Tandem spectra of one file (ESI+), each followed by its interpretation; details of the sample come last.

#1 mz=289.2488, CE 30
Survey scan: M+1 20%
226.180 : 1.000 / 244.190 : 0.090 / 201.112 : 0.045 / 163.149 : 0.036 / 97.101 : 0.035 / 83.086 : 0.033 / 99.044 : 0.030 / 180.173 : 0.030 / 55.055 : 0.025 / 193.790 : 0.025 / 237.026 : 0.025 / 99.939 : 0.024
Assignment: Ion formula probably C15H33N2O3+. (p = 0.50). Retention 1.3 min.
Peak formulas, by exact mass: 226.180: C13H24NO2+ loss of C2H9NO; 244.190: C13H26NO3+ loss of C2H7N

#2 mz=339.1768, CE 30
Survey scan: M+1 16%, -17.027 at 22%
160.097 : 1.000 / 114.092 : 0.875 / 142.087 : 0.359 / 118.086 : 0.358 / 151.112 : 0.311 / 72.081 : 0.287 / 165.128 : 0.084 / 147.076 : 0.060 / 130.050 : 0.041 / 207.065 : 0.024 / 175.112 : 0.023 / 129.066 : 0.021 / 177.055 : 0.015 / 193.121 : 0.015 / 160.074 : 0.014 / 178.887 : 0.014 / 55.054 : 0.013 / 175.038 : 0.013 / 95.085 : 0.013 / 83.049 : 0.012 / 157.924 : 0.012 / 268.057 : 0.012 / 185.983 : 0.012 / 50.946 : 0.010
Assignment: Ion formula probably C13H27N2O8+. (p = 0.79). Retention 4.3 min.
Peak formulas, by exact mass: 72.081: C4H10N+; 114.092: C6H12NO+; 118.086: C5H12NO2+; 130.050: C5H8NO3+; 142.087: C7H12NO2+; 147.076: C5H11N2O3+; 151.112: C10H15O+; 160.097: C7H14NO3+; 165.128: C11H17O+

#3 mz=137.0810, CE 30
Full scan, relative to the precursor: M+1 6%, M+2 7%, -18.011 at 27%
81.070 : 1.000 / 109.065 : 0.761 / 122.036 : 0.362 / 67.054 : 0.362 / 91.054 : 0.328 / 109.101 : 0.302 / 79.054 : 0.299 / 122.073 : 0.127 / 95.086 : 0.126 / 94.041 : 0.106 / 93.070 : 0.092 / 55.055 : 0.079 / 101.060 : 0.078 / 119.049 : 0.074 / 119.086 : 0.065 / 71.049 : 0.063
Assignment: Composition C5H13O4+; not identified further. This scan alone may not settle the call. Retention 4.0 min.

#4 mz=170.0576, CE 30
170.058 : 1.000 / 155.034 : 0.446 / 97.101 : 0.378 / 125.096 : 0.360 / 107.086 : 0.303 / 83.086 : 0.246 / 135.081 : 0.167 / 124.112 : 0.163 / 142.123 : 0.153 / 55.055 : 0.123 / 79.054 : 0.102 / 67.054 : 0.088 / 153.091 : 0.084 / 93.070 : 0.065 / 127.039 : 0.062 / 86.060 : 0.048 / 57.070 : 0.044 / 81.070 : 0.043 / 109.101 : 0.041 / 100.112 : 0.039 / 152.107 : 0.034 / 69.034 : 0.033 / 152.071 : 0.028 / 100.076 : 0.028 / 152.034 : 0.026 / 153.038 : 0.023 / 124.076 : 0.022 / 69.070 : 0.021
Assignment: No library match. No formula scored well. Small ions: 155.034 C7H7O4+, 127.039 C6H7O3+, 93.070 C7H9+, 86.060 C4H8NO+, 79.054 C6H7+, 69.034 C4H5O+, 67.054 C5H7+, 57.070 C4H9+, 55.055 C4H7+. The spectrum may be mixed. Retention 4.0 min.

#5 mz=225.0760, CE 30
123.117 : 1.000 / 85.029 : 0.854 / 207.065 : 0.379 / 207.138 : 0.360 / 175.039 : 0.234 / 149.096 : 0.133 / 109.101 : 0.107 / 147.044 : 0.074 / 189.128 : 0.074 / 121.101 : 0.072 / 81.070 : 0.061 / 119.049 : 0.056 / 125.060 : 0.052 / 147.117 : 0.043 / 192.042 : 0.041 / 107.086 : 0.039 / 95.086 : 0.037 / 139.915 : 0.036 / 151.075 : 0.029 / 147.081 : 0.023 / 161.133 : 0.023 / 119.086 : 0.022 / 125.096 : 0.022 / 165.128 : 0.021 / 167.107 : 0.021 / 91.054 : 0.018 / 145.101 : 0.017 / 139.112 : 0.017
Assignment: Composition C11H13O5+; not identified further. (p = 1.00) The spectrum may be mixed. Retention 3.9 min.
Peak formulas, by exact mass: 81.070: C6H9+; 85.029: C4H5O2+; 109.101: C8H13+; 119.049: C8H7O+; 125.060: C7H9O2+; 147.044: C9H7O2+ loss of C2H6O3; 175.039: C10H7O3+ loss of CH6O2; 207.065: C11H11O4+ loss of H2O

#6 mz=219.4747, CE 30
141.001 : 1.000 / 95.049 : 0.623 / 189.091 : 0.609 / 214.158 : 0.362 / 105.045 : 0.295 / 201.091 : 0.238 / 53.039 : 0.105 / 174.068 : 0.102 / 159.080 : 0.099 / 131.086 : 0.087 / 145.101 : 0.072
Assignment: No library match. No formula scored well. Retention 3.1 min.

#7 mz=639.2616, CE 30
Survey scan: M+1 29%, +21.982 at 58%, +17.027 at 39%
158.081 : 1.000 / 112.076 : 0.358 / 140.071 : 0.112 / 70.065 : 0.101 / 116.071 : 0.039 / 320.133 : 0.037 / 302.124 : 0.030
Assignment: Ion C26H43N2O16+, likely [2M+H]+ of C13H21NO8; structure open. Class: Carboxylic acids and derivatives. This ion alone may not settle the call. (p = 0.85). Retention 5.1 min.
Peak formulas, by exact mass: 70.065: C4H8N+; 112.076: C6H10NO+; 140.071: C7H10NO2+; 158.081: C7H12NO3+

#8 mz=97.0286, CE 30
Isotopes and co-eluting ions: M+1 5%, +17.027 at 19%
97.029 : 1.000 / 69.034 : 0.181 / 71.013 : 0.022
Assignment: Ion C5H5O2+, likely [M+H]+ of C5H4O2; structure open. (p = 0.86). Retention 4.0 min.
Chance of each structure for C5H4O2 [M+H]+: 4-Pyrone, O=c1ccocc1 0.07; 2,5-dioxabicyclo[4.1.0]hepta-1(6),3-diene, C1=COC2=C(C2)O1 0.05; something else 0.88
Peak formulas, by exact mass: 69.034: C4H5O+ loss of CO; 71.013: C3H3O2+ loss of C2H2; 97.029: precursor

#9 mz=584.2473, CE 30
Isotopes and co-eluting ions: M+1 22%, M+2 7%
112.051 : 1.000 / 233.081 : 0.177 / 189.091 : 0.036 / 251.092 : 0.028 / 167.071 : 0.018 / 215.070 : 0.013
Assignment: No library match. Ranked ion formulas (unconfirmed): C27H34N7O8+ (100% of fragment height). Small ions: 112.051 C4H6N3O+. Retention 5.7 min.

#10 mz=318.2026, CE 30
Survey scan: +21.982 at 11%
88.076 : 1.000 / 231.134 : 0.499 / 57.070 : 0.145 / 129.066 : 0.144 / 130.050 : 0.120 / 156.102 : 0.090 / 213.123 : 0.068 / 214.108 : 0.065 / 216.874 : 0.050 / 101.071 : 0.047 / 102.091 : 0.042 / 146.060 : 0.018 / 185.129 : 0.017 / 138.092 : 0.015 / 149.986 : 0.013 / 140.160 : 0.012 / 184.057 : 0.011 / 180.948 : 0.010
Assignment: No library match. Ranked ion formulas (unconfirmed): C14H28N3O5+ (80% of fragment height). If right, neutral C14H27N3O5, [M+H]+. Under C14H28N3O5+: peaks explained: 231.134 C10H19N2O4+, 214.108 C10H16NO4+, 213.123 C10H17N2O3+, 156.102 C8H14NO2+, 130.050 C5H8NO3+, 129.066 C5H9N2O2+, 102.091 C5H12NO+, 101.071 C4H9N2O+, 88.076 C4H10NO+, 57.070 C4H9+. Retention 5.6 min.

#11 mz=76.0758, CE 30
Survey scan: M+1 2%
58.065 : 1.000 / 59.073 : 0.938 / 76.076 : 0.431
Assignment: Likely Trimethylamine N-oxide, C[N+](C)(C)[O-] (C3H9NO, [M+H]+). (p = 0.90). Retention 5.4 min.
Chance of each structure for C3H9NO [M+H]+: Trimethylamine N-oxide, C[N+](C)(C)[O-] 0.90; something else 0.10
Peak formulas, by exact mass: 58.065: C3H8N+ loss of H2O; 76.076: precursor

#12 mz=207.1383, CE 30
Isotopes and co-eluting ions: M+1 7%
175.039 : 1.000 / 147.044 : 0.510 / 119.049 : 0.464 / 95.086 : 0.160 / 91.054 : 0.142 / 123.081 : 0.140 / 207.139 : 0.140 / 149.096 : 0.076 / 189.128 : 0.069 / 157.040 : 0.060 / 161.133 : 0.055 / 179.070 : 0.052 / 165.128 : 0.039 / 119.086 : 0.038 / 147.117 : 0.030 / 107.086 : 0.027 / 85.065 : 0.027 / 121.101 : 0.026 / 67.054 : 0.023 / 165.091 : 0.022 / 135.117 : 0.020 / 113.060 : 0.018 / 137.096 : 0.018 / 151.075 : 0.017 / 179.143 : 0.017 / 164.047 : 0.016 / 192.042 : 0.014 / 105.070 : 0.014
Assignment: Composition C13H19O2+; not identified further. Some main peaks are unassigned, so the spectrum may be mixed. Retention 5.7 min.

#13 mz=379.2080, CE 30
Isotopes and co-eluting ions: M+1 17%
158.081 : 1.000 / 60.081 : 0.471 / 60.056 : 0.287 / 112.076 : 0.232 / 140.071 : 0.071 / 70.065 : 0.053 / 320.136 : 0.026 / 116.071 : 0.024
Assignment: Ion formula probably C16H31N2O8+. Class: Carboxylic acids and derivatives. (p = 0.78). Retention 5.1 min.
Peak formulas, by exact mass: 60.081: C3H10N+; 70.065: C4H8N+; 112.076: C6H10NO+; 140.071: C7H10NO2+; 158.081: C7H12NO3+

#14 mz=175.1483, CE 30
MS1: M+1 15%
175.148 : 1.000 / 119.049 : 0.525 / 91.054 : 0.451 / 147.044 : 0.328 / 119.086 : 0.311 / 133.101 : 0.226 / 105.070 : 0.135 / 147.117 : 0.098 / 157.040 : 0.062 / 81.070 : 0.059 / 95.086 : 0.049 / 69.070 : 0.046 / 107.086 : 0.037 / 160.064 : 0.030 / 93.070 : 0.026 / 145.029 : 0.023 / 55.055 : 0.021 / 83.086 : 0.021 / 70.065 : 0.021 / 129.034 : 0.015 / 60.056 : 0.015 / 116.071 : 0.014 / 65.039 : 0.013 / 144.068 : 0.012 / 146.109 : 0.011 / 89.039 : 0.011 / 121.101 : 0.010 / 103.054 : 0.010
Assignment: Composition C13H19+; not identified further. (p = 0.94). Retention 3.0 min.
Chance of each structure for C13H20O [M+H-H2O]+: beta-ionone, CC(=O)C=CC1=C(C)CCCC1(C)C 0.33; 2,5,5-trimethyl-1,3,6,7-tetrahydronaphthalen-2-ol, CC1(O)CC=C2C(=CCCC2(C)C)C1 0.05; something else 0.62
Peak formulas, by exact mass: 55.055: C4H7+; 69.070: C5H9+; 81.070: C6H9+ loss of C7H10; 91.054: C7H7+ loss of C6H12; 93.070: C7H9+ loss of C6H10; 95.086: C7H11+ loss of C6H8; 105.070: C8H9+ loss of C5H10; 107.086: C8H11+ loss of C5H8; 119.086: C9H11+ loss of C4H8; 133.101: C10H13+ loss of C3H6; 147.117: C11H15+ loss of C2H4; 175.148: precursor

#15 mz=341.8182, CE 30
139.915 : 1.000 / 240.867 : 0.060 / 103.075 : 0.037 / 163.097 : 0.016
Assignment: Reads as inorganic or metal-containing ion. (p = 0.80). Retention 3.8 min.

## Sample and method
Organism: Arabidopsis thaliana
Instrument: Thermo Q Exactive HF hybrid Orbitrap
Run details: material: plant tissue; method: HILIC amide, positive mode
Title: Arabidopsis Nit1 knockout metabolomics
Repository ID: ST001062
